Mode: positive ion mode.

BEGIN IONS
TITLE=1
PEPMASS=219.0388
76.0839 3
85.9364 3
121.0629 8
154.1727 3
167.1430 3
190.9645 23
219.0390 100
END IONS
Neutral losses: H3PO4 to 121.0629. No confident formula. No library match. Eluted at 488 s.

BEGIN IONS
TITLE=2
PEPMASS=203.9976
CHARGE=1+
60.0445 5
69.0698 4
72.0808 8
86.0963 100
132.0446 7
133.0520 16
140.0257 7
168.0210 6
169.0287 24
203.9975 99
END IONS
The ion is C8H8Cl2NO+. A better scan would help confirm this. Eluted at 491 s.

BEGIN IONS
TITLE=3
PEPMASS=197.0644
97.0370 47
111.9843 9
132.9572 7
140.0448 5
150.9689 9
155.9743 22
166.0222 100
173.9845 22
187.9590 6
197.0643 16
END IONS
Neutral losses: CH5N to 166.0222. Fragments with one fitting formula: 140.0448 C5H6N3O2+. No confident formula. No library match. Eluted at 492 s.

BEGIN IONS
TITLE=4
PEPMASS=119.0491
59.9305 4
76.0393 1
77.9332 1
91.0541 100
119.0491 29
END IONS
The ion is C8H7O+. A better scan would help confirm this. Eluted at 492 s.
Peak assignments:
  119.0491 precursor
  91.0541 C7H7+
Ranked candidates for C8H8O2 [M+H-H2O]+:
  Phenylacetic acid, O=C(O)Cc1ccccc1 30%
  something else 70%

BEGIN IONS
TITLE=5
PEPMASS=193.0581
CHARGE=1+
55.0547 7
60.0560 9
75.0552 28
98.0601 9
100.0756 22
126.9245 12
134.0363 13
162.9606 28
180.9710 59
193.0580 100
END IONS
Fragments with one fitting formula: 100.0756 C5H10NO+, 98.0601 C5H8NO+, 75.0552 C2H7N2O+, 55.0547 C4H7+. No confident formula. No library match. Eluted at 493 s.

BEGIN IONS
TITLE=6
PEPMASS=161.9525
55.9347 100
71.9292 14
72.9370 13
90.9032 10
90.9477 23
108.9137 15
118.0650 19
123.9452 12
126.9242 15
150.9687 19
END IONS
Reads as inorganic or metal-containing ion. Eluted at 495 s.

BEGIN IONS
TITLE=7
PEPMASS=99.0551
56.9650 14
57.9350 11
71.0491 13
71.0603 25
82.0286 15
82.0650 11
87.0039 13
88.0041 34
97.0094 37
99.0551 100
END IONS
The ion is C4H7N2O+. Eluted at 497 s.

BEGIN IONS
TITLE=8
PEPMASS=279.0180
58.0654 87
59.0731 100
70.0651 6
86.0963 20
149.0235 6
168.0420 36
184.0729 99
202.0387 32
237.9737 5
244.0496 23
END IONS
Fragments with one fitting formula: 70.0651 C4H8N+, 58.0654 C3H8N+. No confident formula. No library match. Eluted at 498 s.

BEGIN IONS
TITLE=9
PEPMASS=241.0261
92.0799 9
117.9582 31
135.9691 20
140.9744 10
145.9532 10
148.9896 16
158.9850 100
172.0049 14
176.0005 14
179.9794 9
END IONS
Reads as inorganic or metal-containing ion. Eluted at 498 s.

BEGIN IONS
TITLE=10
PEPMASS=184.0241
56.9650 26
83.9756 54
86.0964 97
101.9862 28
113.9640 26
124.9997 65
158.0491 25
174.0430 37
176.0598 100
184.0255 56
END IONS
No confident formula. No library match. Eluted at 498 s.

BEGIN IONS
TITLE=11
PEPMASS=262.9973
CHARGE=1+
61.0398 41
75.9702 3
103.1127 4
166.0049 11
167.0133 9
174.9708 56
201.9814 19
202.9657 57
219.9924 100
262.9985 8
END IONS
Tentative composition C9H9Cl2N2O3+. Eluted at 499 s.
Peak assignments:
  262.9985 precursor
  219.9924 C8H8Cl2NO2+
  202.9657 C8H5Cl2O2+
  201.9814 C8H6Cl2NO+
  174.9708 C7H5Cl2O+
  166.0049 C8H5ClNO+

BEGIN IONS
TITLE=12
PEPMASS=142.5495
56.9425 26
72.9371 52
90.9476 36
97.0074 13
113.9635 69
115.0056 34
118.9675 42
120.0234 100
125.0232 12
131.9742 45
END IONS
Reads as inorganic or metal-containing ion. Eluted at 499 s.

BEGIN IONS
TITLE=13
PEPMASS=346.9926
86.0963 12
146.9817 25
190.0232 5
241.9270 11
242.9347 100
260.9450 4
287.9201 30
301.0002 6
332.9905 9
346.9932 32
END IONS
Reads as inorganic or metal-containing ion. Eluted at 500 s.

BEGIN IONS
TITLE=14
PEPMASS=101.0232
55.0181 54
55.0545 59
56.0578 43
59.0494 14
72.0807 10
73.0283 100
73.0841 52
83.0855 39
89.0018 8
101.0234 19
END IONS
The ion is C4H5O3+. Eluted at 501 s.

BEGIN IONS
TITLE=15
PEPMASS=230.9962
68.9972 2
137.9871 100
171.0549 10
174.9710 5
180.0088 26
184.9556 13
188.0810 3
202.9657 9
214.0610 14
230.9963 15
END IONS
Neutral losses: C2H6O to 184.9556. Formula candidates: C10H9Cl2O2+ (45% of fragment height). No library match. Eluted at 502 s.

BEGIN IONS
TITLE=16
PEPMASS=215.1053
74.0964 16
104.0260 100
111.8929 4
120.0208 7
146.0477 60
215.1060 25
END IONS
Fragments with one fitting formula: 74.0964 C4H12N+. Formula candidates: C9H16ClN4+ (82% of fragment height). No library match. Eluted at 503 s.

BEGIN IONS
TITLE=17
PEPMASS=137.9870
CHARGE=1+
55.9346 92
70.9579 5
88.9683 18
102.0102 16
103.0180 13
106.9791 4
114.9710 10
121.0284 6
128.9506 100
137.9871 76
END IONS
Likely iron adduct ion: FeC4H6N2+. Eluted at 503 s.

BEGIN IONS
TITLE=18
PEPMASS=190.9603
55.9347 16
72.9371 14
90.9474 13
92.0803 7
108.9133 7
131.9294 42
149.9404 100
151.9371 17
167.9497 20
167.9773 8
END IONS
Reads as inorganic or metal-containing ion. Eluted at 506 s.

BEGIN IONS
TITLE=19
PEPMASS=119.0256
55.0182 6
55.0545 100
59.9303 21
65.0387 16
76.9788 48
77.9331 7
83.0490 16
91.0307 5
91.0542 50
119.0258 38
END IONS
Likely formula C5H7ClO ([M+H]+, ion C5H8ClO+). Eluted at 508 s.
Peak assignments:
  119.0258 precursor
  91.0307 C4H8Cl+
  83.0490 C5H7O+
  76.9788 C2H2ClO+
  65.0387 C5H5+
  55.0545 C4H7+
  55.0182 C3H3O+
Ranked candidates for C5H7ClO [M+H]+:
  4-chloro-3-methylbut-3-enal, CC(=CCl)CC=O 5%
  2-chloro-2-cyclopropylacetaldehyde, O=CC(Cl)C1CC1 4%
  2-methylbut-2-enoyl chloride, CC=C(C)C(=O)Cl 3%
  something else 88%

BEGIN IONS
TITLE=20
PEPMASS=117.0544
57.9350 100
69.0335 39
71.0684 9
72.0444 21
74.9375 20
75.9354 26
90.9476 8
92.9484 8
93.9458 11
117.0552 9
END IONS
Likely formula C5H8O3 ([M+H]+, ion C5H9O3+). Eluted at 511 s.

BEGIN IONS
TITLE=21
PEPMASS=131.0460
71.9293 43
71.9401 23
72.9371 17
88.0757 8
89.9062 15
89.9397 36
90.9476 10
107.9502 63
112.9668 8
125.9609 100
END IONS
Reads as inorganic or metal-containing ion. Eluted at 513 s.

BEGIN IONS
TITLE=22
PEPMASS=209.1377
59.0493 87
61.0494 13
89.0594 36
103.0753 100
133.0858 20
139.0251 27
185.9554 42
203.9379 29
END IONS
[M+H]+ of C9H20O5, probably COCCOCCOCCOCCO. Class: Organooxygen compounds. Eluted at 517 s.
Peak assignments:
  133.0858 C6H13O3+
  103.0753 C5H11O2+ from *CCOCCOC
  89.0594 C4H9O2+
  59.0493 C3H7O+
Ranked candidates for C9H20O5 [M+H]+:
  COCCOCCOCCOCCO 80%
  something else 20%

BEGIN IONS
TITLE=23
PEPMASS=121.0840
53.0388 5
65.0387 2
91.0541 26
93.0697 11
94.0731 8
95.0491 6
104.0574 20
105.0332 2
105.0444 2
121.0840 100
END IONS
Tentative composition C8H10N+. What was isolated is the M+1 isotope of that ion. Eluted at 522 s.

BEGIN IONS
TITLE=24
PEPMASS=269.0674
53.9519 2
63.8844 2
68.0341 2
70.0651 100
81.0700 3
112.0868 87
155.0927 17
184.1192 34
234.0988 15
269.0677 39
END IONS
Fragments with one fitting formula: 70.0651 C4H8N+. No confident formula. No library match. Eluted at 523 s.

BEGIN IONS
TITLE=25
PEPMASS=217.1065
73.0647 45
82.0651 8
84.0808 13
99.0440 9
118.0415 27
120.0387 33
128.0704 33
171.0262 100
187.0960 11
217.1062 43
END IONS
Neutral losses: CH2O to 187.0960. Fragments with one fitting formula: 99.0440 C5H7O2+, 84.0808 C5H10N+, 82.0651 C5H8N+, 73.0647 C4H9O+. No confident formula. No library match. Eluted at 527 s.

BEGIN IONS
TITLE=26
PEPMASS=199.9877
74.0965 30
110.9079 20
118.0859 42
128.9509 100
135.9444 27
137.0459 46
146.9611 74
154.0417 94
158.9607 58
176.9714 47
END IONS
No confident formula. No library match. Eluted at 532 s.

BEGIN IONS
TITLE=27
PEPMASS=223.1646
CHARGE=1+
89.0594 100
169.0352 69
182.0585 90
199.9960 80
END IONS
Likely formula C9H22N2O4 ([M+H]+, ion C9H23N2O4+). Eluted at 535 s.

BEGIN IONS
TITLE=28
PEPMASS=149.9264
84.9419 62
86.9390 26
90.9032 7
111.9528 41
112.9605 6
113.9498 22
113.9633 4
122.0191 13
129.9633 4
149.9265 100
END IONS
Reads as inorganic or metal-containing ion. Eluted at 538 s.

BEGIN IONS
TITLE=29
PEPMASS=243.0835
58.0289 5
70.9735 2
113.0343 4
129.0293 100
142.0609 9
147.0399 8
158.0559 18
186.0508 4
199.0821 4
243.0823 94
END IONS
Fragments with one fitting formula: 142.0609 C5H8N3O2+. Formula candidates: C7H11N6O4+ (79% of fragment height). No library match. Eluted at 541 s.

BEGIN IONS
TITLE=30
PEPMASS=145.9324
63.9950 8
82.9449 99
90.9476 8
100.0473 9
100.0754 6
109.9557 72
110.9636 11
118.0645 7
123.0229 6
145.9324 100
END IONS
Likely formula C2H2Cl3N ([M+H]+, ion C2H3Cl3N+). Eluted at 543 s.
Peak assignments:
  145.9324 precursor
  109.9557 C2H2Cl2N+
  82.9449 CHCl2+
  63.9950 CH3ClN+
Ranked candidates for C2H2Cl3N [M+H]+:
  2,2-dichloroethanimidoyl chloride, N=C(Cl)C(Cl)Cl 49%
  N-(dichloromethyl)methanimidoyl chloride, ClC=NC(Cl)Cl 10%
  2,2,2-trichloroethanimine, N=CC(Cl)(Cl)Cl 5%
  something else 36%

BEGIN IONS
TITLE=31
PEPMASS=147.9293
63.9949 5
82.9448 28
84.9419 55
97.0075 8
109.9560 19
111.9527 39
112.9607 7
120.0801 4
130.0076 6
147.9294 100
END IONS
Tentative composition C2H3Cl3N+. What was isolated is the M+2 isotope of that ion. Eluted at 543 s.

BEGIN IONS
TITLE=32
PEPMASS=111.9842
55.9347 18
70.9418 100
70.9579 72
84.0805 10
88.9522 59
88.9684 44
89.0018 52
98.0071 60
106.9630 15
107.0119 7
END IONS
Reads as inorganic or metal-containing ion. Eluted at 547 s.

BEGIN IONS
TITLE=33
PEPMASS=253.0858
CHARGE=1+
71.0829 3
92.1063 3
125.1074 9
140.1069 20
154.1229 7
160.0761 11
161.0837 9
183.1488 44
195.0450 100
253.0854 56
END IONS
Fragments with one fitting formula: 125.1074 C7H13N2+. No confident formula. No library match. Eluted at 551 s.

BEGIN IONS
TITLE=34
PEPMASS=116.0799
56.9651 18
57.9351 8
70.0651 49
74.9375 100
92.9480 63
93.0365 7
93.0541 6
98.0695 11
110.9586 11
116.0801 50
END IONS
Neutral losses: H2O to 98.0695. Fragments with one fitting formula: 70.0651 C4H8N+. No confident formula. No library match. Eluted at 559 s.

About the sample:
Source: Homo sapiens
Method: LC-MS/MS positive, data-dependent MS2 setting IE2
Material: serum
Data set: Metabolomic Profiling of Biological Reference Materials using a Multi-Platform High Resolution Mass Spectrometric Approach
